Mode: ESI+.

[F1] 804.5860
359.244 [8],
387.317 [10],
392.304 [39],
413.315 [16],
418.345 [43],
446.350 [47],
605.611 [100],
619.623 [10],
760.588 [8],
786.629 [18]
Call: Best ion formula, uncertain: C47H83NO7P+. Class: Glycerophospholipids. A better scan would help confirm this. RT 3583 s.

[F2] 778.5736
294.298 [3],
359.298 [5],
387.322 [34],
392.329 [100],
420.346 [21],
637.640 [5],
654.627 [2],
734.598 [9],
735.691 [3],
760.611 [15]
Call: Best ion formula, uncertain: C45H81NO7P+. RT 3585 s.
Fragment ions: 420.346: C26H46NO3+; 392.329: C21H47NO3P+

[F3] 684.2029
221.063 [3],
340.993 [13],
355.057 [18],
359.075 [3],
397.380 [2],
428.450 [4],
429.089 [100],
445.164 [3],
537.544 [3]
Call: Reads as siloxane background ion. A better scan would help confirm this. RT 3587 s.

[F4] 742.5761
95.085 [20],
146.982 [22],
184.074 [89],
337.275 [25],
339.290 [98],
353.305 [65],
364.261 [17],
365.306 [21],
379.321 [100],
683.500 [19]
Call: Best ion formula, uncertain: C42H81NO7P+. RT 3587 s.
Fragment ions: 683.500: C39H72O7P+; 379.321: C24H43O3+; 365.306: C23H41O3+; 364.261: C18H39NO4P+; 353.305: C22H41O3+; 339.290: C21H39O3+; 337.275: C21H37O3+; 184.074: C5H15NO4P+; 95.085: C7H11+

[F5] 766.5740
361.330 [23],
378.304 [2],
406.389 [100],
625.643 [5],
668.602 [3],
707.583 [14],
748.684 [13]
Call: The ion is C44H81NO7P+. A better scan would help confirm this. Some main peaks are unassigned, so the spectrum may be mixed. RT 3600 s.

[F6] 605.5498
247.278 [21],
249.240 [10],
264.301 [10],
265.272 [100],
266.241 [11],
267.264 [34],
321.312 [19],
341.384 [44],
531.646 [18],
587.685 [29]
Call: The ion is C39H73O4+. A better scan would help confirm this. RT 3602 s.

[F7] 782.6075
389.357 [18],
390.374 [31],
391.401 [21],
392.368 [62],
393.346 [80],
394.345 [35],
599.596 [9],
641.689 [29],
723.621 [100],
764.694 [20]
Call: Best ion formula, uncertain: C45H85NO7P+. A better scan would help confirm this. RT 3616 s.

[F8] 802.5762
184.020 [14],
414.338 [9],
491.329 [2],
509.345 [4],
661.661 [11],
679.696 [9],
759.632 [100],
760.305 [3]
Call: Best ion formula, uncertain: C45H82NNaO7P+. A better scan would help confirm this. Some main peaks are unassigned, so the spectrum may be mixed. RT 3620 s.

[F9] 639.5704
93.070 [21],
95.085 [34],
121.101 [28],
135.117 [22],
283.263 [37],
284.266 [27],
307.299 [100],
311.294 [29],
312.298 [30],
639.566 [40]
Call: Best ion formula, uncertain: C43H75O3+. RT 3622 s.
Fragment ions: 639.566: precursor; 311.294: C20H39O2+; 307.299: C21H39O+; 283.263: C18H35O2+; 135.117: C10H15+; 121.101: C9H13+; 95.085: C7H11+; 93.070: C7H9+

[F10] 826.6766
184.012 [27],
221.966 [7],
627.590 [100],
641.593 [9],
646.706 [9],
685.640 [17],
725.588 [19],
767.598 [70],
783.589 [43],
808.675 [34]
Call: Best ion formula, uncertain: C48H92NO9+. RT 3624 s.

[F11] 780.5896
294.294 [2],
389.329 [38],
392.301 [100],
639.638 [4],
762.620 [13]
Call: The ion is C45H83NO7P+. RT 3630 s.

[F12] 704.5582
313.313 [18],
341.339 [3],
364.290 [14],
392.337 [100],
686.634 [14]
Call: The ion is C39H79NO7P+. A better scan would help confirm this. RT 3636 s.

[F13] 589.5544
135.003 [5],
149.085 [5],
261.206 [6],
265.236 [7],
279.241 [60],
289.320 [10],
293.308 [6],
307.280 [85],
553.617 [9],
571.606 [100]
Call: The ion is C39H73O3+. A better scan would help confirm this. Some main peaks are unassigned, so the spectrum may be mixed. RT 3637 s.

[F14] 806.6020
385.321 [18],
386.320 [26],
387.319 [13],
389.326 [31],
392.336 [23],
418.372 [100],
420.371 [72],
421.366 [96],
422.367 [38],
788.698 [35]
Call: Best ion formula, uncertain: C47H85NO7P+. A better scan would help confirm this. RT 3638 s.
Fragment ions: 421.366: C27H49O3+

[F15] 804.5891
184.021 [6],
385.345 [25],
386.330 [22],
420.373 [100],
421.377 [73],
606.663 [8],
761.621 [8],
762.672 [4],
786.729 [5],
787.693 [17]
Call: The ion is C47H83NO7P+. Class: Glycerophospholipids. A better scan would help confirm this. RT 3644 s.
Fragment ions: 385.345: C27H45O+

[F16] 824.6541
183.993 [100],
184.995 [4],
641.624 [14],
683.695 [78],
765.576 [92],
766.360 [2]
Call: Best ion formula, uncertain: C48H91NO7P+. RT 3651 s.
Fragment ions: 765.576: C45H82O7P+; 683.695: C47H89NO+•; 641.624: C44H81O2+; 183.993: C7H5O4P+•

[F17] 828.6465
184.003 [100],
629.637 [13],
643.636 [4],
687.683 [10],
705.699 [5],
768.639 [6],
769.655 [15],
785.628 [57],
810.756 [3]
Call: Best ion formula, uncertain: C47H91NO8P+. A better scan would help confirm this. RT 3659 s.

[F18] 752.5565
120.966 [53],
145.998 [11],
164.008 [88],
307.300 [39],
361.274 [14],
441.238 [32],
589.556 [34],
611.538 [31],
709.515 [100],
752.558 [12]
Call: Probably PE O-36:2, C41H80NO7P, as [M+Na]+. This ion alone may not settle the call. RT 3660 s.
Fragment ions: 752.558: precursor; 709.515: C39H75NaO7P+; 611.538: C39H72NaO3+; 441.238: C21H39NaO6P+; 361.274: C23H37O3+; 307.300: C21H39O+; 164.008: C2H8NNaO4P+; 145.998: C2H6NNaO3P+

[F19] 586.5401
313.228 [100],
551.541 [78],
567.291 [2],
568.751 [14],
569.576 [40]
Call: The ion is C35H72NO5+. A better scan would help confirm this. Some main peaks are unassigned, so the spectrum may be mixed. RT 3662 s.

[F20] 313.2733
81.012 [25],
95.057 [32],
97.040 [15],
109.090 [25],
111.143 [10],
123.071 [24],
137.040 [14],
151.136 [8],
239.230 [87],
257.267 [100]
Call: Best ion formula, uncertain: C19H37O3+. A better scan would help confirm this. Some main peaks are unassigned, so the spectrum may be mixed. RT 3663 s.

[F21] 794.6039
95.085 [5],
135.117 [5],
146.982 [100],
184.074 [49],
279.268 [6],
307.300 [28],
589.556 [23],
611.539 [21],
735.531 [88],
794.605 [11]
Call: A weak lead: PC O-36:2, C44H86NO7P, [M+Na]+. RT 3663 s.
Fragment ions: 794.605: precursor; 735.531: C41H77NaO7P+; 589.556: C39H73O3+; 307.300: C21H39O+; 279.268: C19H35O+; 146.982: C2H5NaO4P+; 135.117: C10H15+; 95.085: C7H11+

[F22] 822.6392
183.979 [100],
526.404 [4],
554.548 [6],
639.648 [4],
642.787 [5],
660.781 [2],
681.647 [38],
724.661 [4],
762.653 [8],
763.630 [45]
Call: A weak lead: PC O-40:5, C48H88NO7P, [M+H]+. A better scan would help confirm this. RT 3670 s.
Fragment ions: 526.404: C30H57NO4P+

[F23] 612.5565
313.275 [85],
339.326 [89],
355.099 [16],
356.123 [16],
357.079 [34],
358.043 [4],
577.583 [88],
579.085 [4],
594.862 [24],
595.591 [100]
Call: Best ion formula, uncertain: C37H74NO5+. A better scan would help confirm this. Some main peaks are unassigned, so the spectrum may be mixed. RT 3672 s.

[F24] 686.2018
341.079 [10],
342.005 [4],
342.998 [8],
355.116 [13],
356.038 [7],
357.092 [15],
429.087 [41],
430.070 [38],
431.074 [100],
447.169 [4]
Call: Reads as siloxane background ion. A better scan would help confirm this. RT 3677 s.

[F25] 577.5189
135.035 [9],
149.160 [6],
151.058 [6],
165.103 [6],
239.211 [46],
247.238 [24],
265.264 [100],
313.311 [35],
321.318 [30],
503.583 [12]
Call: The ion is C37H69O4+. A better scan would help confirm this. RT 3678 s.

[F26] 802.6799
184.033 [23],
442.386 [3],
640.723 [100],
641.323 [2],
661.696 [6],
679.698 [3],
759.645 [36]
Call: Best ion formula, uncertain: C46H92NO9+. A better scan would help confirm this. Some main peaks are unassigned, so the spectrum may be mixed. RT 3682 s.

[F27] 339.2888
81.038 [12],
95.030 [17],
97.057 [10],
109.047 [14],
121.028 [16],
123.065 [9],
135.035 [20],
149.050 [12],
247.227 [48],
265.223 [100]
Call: The ion is C21H39O3+. A better scan would help confirm this. RT 3682 s.

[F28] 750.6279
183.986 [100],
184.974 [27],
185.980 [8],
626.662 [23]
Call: Best ion formula, uncertain: C42H87NO7P+. The selected precursor is its M+2 isotope peak. RT 3683 s.

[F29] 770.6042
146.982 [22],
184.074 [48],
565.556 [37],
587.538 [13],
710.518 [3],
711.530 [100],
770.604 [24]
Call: Best ion formula, uncertain: C42H86NNaO7P+. Class: Glycerophospholipids. RT 3688 s.
Fragment ions: 770.604: precursor; 711.530: C39H77NaO7P+; 565.556: C37H73O3+; 146.982: C2H5NaO4P+

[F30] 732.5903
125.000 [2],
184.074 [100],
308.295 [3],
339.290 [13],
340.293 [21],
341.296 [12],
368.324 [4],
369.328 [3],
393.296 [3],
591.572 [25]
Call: Best ion formula, uncertain: C41H83NO7P+. Class: Glycerophospholipids. RT 3691 s.
Fragment ions: 591.572: C39H75O3+; 339.290: C21H39O3+; 184.074: C5H15NO4P+

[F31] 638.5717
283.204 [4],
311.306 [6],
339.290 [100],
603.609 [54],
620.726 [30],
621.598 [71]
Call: Best ion formula, uncertain: C39H76NO5+. A better scan would help confirm this. Some main peaks are unassigned, so the spectrum may be mixed. RT 3692 s.

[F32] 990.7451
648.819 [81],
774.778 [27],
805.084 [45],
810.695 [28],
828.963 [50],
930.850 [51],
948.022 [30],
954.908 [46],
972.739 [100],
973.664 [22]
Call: Best ion formula, uncertain: C54H104NO14+. This ion alone may not settle the call. Some main peaks are unassigned, so the spectrum may be mixed. RT 3696 s.

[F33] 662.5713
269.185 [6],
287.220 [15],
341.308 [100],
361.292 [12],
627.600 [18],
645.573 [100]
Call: Best ion formula, uncertain: C41H76NO5+. A better scan would help confirm this. RT 3703 s.

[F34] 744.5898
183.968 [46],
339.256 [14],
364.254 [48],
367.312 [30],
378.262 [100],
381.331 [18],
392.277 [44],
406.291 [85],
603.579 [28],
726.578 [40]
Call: Best ion formula, uncertain: C42H83NO7P+. RT 3710 s.
Fragment ions: 726.578: C42H81NO6P+; 378.262: C22H36NO4+; 339.256: C23H33NO+•

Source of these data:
Species: Homo sapiens
Instrument: LTQ Orbitrap Velos
Study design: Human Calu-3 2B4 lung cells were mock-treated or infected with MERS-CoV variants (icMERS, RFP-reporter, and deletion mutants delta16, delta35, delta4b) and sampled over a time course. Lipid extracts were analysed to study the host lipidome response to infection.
Material: Calu-3 2B4 cells
Treatment: MERS-CoV delta16 mutant infection
Time: 0 hours
Method: lipidomics, positive mode
Study: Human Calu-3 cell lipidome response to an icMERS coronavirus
